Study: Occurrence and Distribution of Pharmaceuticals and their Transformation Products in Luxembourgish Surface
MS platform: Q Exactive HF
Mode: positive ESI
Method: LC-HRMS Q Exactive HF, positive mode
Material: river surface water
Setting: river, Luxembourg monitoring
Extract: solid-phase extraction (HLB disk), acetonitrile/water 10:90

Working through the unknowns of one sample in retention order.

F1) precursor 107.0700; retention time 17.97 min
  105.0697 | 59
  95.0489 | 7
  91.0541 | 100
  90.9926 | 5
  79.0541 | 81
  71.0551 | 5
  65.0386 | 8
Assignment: Best ion formula, uncertain: C4H11O3+. The call may need more than this one scan.

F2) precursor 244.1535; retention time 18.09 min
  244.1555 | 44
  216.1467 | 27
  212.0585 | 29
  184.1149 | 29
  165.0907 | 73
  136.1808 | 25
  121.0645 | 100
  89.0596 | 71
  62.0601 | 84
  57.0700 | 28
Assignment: Best ion formula, uncertain: C12H22NO4+. (p = 0.81).
Peak assignments: 57.0700 C4H9+; 62.0601 C2H8NO+; 89.0596 C4H9O2+; 121.0645 C8H9O+; 165.0907 C10H13O2+ (loss of C2H9NO2); 244.1555 C12H22NO4+ precursor

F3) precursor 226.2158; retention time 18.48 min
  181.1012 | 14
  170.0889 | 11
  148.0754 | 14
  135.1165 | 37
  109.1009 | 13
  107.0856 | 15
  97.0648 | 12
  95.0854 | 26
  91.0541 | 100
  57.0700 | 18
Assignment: Best ion formula, uncertain: C14H28NO+. (p = 0.83).
Peak assignments: 57.0700 C4H9+; 91.0541 C7H7+; 95.0854 C7H11+; 97.0648 C6H9O+; 107.0856 C8H11+; 109.1009 C8H13+

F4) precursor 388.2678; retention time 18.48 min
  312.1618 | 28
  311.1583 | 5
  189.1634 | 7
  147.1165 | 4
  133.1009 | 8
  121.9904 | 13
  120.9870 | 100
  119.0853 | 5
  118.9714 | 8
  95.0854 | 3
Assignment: Small ions: 133.1009 C10H13+, 119.0853 C9H11+. No confident formula. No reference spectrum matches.

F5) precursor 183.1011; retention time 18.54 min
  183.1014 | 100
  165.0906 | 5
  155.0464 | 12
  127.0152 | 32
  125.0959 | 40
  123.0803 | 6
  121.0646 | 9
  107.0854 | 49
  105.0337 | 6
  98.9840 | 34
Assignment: C10H15O3+; most likely C10H14O3 as [M+H]+. No structure assigned. (p = 0.77).
Peak assignments: 105.0337 C7H5O+ (loss of C3H10O2); 107.0854 C8H11+ (loss of C2H4O3); 121.0646 C8H9O+ (loss of C2H6O2); 123.0803 C8H11O+ (loss of C2H4O2); 125.0959 C8H13O+ (loss of C2H2O2); 165.0906 C10H13O2+ (loss of H2O); 183.1014 C10H15O3+ precursor

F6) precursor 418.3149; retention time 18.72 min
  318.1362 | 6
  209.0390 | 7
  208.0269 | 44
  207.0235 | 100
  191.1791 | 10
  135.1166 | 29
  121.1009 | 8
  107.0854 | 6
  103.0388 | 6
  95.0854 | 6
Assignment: Small ions: 135.1166 C10H15+, 121.1009 C9H13+, 107.0854 C8H11+, 103.0388 C4H7O3+, 95.0854 C7H11+. No confident formula. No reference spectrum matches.

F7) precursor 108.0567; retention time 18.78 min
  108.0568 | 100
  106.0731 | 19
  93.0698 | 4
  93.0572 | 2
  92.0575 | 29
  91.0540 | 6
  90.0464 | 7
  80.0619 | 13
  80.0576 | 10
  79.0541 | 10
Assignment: Neutral losses: H2O to 90.0464, CO to 80.0619. Small ions: 91.0540 C7H7+, 79.0541 C6H7+. Commonly read as 91.0540 (benzyl or tropylium), though other structures fit. No confident formula. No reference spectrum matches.

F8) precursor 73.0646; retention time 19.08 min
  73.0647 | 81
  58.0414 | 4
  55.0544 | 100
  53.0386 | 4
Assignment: C4H9O+; most likely C4H8O as [M+H]+. No structure assigned. (p = 0.95).
Ranked candidates for C4H8O [M+H]+: Butanone, CCC(C)=O, p=0.47; 2-methylpropanal, CC(C)C=O, p=0.11; not listed, p=0.42
Peak assignments: 55.0544 C4H7+ (loss of H2O); 73.0647 C4H9O+ precursor

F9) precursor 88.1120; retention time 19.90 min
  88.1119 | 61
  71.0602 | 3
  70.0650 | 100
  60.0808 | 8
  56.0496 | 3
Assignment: Composition C5H14N+; not identified further.

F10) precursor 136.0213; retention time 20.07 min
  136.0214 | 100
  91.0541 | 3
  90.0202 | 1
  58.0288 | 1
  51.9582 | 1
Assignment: Best ion formula, uncertain: C7H6NS+.

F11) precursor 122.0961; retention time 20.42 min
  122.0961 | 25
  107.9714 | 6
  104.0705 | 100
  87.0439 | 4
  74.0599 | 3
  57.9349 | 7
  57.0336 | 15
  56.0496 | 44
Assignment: Composition C8H12N+; not identified further.

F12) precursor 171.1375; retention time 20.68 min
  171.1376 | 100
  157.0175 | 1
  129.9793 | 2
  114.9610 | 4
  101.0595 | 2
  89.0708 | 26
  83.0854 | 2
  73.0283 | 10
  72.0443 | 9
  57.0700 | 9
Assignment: C10H19O2+; most likely C10H18O2 as [M+H]+. No structure assigned.

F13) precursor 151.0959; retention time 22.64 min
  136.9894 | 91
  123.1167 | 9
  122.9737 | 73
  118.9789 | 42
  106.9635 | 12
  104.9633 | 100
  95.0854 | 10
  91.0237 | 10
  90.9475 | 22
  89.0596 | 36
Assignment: C6H15O4+; most likely C6H14O4 as [M+H]+. No structure assigned. Much of the strong signal is not assigned to this ion.

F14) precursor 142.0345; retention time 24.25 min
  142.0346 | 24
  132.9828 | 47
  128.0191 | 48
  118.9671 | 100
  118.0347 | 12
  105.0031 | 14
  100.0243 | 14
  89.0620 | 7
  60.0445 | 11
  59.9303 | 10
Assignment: Neutral losses: C2H2O to 100.0243. No confident formula. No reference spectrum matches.

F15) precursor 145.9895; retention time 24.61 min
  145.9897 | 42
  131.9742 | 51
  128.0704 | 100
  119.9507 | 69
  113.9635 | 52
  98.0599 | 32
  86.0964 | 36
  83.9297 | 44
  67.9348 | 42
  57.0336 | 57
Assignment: Likely iron adduct ion: FeC3H8NO2+. (p = 0.97)
